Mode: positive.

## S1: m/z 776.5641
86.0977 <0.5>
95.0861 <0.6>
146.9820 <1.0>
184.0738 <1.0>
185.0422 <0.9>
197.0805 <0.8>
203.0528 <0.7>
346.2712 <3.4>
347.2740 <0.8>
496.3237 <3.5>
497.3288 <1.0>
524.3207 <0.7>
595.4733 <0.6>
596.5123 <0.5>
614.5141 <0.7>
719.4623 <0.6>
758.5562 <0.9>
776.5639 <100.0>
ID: Tentative composition C43H79NNaO9+. tR 405 s.
Peaks:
  95.0861 C7H11+
  184.0738 C10H11NNaO+
  185.0422 C6H10NaO5+
  197.0805 C10H13O4+
  203.0528 C6H12NaO6+
  346.2712 C20H37NNaO2+
  496.3237 C25H47NNaO7+
  614.5141 C37H69NNaO4+
  758.5562 C43H77NNaO8+ (H2O lost)
  776.5639 C43H79NNaO9+ precursor

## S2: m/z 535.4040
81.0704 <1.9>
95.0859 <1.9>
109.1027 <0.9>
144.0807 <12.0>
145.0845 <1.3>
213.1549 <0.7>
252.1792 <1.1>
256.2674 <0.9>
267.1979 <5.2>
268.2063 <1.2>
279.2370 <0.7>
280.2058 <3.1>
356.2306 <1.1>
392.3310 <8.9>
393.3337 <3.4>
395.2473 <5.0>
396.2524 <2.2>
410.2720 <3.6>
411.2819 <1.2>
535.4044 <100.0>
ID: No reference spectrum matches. No confident formula. Low-mass fragments fit 144.0807 C10H10N+, 95.0859 C7H11+, 81.0704 C6H9+. tR 405 s.

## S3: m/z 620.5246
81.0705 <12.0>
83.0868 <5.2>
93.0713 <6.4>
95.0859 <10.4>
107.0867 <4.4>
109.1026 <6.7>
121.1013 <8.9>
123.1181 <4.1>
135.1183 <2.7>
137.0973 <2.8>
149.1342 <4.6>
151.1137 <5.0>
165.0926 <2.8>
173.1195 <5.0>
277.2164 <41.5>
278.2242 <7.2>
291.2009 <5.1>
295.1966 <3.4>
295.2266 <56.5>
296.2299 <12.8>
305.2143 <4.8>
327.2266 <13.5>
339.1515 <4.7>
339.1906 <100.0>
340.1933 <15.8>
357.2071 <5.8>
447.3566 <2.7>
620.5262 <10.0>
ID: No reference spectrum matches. No confident formula. Low-mass fragments fit 121.1013 C9H13+, 95.0859 C7H11+, 81.0705 C6H9+. tR 413 s.

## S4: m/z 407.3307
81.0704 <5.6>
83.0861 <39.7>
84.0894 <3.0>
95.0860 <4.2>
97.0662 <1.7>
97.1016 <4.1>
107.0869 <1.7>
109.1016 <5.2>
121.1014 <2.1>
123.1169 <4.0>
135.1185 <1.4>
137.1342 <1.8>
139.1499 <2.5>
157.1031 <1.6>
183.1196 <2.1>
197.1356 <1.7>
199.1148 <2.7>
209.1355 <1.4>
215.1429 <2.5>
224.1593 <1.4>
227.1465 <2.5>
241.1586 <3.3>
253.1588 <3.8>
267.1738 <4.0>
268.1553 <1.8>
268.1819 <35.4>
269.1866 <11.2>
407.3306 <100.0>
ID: Tentative composition C29H43O+. tR 416 s.
Possible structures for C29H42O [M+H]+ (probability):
  CCC(C=CC(C)C1CCC2C3=C(CCC21C)C1(C)CCC(=O)C=C1C=C3)C(C)C (0.37)
  CC(=CC(C)C1CCC2=C3C=CC4=CC(=O)CCC4(C)C3CCC21C)C(C)C(C)C (0.14)
  something else (0.49)
Peaks:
  81.0704 C6H9+
  83.0861 C6H11+
  95.0860 C7H11+
  97.1016 C7H13+
  109.1016 C8H13+
  121.1014 C9H13+
  123.1169 C9H15+
  215.1429 C15H19O+
  241.1586 C17H21O+
  253.1588 C18H21O+
  267.1738 C19H23O+
  268.1819 C19H24O+•
  407.3306 C29H43O+ precursor

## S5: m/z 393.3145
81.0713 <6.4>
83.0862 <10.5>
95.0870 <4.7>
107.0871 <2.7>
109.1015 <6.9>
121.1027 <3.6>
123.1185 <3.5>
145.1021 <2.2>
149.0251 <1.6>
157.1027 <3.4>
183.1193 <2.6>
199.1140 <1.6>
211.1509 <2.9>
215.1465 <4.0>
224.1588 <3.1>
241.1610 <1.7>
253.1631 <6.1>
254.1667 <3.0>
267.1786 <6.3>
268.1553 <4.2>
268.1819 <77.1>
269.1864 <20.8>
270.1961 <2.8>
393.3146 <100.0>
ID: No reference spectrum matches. Tentative formulas, best first: C28H41O+ (score 0.41, explains 36%). Low-mass fragments fit 109.1015 C8H13+, 83.0862 C6H11+. tR 417 s.

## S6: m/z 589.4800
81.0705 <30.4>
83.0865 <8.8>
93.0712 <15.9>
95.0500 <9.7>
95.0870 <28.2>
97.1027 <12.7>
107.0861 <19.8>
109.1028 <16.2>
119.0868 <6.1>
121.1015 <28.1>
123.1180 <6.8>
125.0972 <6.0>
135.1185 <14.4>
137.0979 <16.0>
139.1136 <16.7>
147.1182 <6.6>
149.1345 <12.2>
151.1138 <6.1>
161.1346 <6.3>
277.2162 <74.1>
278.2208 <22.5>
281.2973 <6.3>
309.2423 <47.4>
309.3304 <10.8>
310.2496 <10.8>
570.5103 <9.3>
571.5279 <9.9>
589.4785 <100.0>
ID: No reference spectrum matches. No confident formula. Low-mass fragments fit 121.1015 C9H13+, 107.0861 C8H11+, 95.0500 C6H7O+, 81.0705 C6H9+. tR 423 s.

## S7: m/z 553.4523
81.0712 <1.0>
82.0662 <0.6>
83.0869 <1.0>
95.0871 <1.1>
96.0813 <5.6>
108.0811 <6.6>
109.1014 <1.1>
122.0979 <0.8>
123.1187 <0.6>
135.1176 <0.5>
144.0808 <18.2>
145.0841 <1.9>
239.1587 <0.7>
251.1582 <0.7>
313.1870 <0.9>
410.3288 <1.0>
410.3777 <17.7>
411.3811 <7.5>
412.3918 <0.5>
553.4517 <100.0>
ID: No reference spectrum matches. No confident formula. Low-mass fragments fit 144.0808 C10H10N+, 109.1014 C8H13+, 108.0811 C7H10N+, 96.0813 C6H10N+. tR 424 s.

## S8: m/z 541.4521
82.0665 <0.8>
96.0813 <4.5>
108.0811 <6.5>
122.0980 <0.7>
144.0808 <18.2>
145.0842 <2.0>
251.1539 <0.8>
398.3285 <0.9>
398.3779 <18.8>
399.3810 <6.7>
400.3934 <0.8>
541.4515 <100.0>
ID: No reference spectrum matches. No confident formula. Low-mass fragments fit 144.0808 C10H10N+, 108.0811 C7H10N+, 96.0813 C6H10N+. tR 434 s.

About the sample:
Sample origin: Zea mays
MS platform: Q-Exactive
Study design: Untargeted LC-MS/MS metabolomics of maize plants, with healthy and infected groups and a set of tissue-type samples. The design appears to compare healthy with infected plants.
Method: Q-Exactive LC-MS/MS
Health: infected
Title: 3D-Maize I
Keywords: Maize, Metabolomics, LC-MS/MS
